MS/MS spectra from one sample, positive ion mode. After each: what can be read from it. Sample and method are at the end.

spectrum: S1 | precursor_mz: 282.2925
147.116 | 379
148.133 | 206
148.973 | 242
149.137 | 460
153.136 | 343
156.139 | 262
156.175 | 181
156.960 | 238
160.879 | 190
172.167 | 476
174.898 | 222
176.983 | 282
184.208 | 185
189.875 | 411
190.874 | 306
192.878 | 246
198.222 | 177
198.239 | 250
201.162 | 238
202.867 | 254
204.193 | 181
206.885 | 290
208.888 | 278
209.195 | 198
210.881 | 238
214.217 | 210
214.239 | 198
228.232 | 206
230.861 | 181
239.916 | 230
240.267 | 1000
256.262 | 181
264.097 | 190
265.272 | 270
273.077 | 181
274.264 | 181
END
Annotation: Fragments with one fitting formula: 156.175 C10H22N+. No confident formula. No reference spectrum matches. RT = 10.9 min

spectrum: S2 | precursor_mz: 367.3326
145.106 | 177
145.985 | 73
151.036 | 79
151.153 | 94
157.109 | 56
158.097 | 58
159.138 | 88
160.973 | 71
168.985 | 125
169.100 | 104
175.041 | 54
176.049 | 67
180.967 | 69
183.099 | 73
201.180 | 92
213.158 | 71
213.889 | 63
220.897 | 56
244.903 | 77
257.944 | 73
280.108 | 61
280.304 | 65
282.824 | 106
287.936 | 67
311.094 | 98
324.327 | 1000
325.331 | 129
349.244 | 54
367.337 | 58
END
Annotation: Best ion formula, uncertain: C22H43N2O2+. RT = 11.3 min.
Annotated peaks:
  m/z 158.097 C11H12N+
  m/z 159.138 C9H19O2+
  m/z 169.100 C13H13+
  m/z 213.158 C11H21N2O2+
  m/z 324.327 C21H42NO+ loss of HNCO

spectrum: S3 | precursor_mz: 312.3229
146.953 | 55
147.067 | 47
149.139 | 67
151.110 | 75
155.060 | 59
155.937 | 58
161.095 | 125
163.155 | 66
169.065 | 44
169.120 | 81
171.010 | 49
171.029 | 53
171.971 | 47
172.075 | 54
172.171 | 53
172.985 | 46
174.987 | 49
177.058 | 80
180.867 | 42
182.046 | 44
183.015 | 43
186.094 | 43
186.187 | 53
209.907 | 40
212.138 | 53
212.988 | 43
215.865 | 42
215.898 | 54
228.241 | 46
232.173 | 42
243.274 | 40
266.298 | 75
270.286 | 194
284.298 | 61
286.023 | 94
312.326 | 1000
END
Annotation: No confident formula. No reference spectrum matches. RT = 11.7 min

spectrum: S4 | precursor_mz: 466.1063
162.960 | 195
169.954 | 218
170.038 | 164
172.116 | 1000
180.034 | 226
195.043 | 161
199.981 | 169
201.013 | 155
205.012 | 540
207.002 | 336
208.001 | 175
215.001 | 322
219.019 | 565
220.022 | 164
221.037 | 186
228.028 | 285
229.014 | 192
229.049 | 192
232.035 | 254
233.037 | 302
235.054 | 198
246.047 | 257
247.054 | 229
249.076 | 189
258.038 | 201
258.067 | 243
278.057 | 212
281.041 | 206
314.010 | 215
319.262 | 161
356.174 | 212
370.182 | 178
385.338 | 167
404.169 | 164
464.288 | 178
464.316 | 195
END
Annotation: Tentative formulas, best first: C23H20N3O6S+ (score 0.09, explains 92%). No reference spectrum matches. RT = 11.7 min

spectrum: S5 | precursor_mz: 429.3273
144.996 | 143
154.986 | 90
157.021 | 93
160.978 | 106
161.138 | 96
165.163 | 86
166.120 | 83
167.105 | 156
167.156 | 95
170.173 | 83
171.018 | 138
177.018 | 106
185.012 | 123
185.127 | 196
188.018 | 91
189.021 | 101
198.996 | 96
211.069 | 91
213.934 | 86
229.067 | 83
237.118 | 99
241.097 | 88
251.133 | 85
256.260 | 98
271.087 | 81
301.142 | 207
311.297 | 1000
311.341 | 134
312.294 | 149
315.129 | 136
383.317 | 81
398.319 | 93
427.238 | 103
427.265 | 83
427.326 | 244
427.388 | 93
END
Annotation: Fragments with one fitting formula: 165.163 C12H21+, 161.138 C6H17N4O+. No confident formula. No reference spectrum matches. RT = 11.7 min

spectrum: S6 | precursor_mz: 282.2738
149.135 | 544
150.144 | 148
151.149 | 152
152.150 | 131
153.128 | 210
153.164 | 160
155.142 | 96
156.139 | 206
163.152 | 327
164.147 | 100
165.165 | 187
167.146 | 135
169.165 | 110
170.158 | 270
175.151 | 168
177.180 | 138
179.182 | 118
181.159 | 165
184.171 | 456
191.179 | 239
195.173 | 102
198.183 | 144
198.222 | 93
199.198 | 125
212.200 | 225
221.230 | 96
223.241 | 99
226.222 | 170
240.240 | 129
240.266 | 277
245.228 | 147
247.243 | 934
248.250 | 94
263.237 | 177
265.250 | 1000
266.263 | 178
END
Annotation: No confident formula. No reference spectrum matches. RT = 11.8 min

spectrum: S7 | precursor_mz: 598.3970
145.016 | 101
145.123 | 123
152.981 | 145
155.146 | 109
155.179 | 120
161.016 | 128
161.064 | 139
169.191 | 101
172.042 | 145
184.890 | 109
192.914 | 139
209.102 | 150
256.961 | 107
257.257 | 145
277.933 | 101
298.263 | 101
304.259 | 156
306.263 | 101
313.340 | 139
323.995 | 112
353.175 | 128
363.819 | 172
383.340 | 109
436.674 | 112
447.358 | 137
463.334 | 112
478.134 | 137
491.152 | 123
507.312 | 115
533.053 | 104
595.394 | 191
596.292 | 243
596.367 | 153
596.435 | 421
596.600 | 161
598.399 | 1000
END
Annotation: Fragments with one fitting formula: 155.179 C11H23+, 145.123 C8H17O2+. No confident formula. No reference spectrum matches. RT = 11.9 min

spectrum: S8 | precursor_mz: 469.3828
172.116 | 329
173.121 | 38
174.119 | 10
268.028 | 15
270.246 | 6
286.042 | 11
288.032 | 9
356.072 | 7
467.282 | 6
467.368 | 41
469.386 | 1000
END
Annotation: Tentative formulas, best first: C27H53N2O2S+ (score 0.38, explains 54%). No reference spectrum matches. RT = 12.2 min

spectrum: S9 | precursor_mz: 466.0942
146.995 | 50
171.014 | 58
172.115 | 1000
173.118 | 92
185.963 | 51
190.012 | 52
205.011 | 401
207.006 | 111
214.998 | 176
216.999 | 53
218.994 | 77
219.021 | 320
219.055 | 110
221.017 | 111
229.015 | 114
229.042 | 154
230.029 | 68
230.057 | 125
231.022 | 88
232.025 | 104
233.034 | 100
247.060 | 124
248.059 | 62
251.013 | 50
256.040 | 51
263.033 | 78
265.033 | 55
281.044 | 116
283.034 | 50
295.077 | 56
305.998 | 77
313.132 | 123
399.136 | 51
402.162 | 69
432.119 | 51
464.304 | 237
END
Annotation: Tentative formulas, best first: C16H24N3O9S2+ (score 0.14, explains 94%). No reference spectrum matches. RT = 12.6 min

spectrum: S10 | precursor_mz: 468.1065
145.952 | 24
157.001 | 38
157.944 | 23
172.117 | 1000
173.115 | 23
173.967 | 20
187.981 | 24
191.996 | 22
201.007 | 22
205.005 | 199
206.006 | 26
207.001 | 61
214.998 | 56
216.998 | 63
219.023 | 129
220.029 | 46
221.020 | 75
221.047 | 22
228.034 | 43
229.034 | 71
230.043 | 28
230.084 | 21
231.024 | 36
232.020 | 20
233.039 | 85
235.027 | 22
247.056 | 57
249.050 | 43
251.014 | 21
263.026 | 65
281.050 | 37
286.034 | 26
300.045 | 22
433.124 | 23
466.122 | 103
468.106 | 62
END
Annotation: Tentative formulas, best first: C19H22N3O9S+ (score 0.19, explains 94%). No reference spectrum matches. RT = 13.0 min

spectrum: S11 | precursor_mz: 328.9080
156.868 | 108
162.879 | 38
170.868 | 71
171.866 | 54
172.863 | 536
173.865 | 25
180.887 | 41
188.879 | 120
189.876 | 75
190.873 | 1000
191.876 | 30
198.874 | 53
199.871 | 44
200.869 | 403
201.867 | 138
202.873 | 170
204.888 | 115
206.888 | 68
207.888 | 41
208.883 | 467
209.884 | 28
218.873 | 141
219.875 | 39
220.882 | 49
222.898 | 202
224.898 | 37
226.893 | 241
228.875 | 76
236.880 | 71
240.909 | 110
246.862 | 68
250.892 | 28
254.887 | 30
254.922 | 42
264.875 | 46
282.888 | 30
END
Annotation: Reads as inorganic or metal-containing ion. RT = 14.7 min

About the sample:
Organism: Pseudomonas psychrophila
Study design: Pseudomonas psychrophila JB418 was grown on 10% cheese curd agar and extracted with acetonitrile for LC-MS/MS. Individual biological replicates, a pooled replicate, medium controls and solvent blanks were analysed.
Medium: 10% cheese curd agar
Extract: acetonitrile
Method: Bruker compact qTOF, 90% methanol
Strain: JB418
Data set: 20200311 Pseudomonas psychrophila sp JB418 MS2
Repository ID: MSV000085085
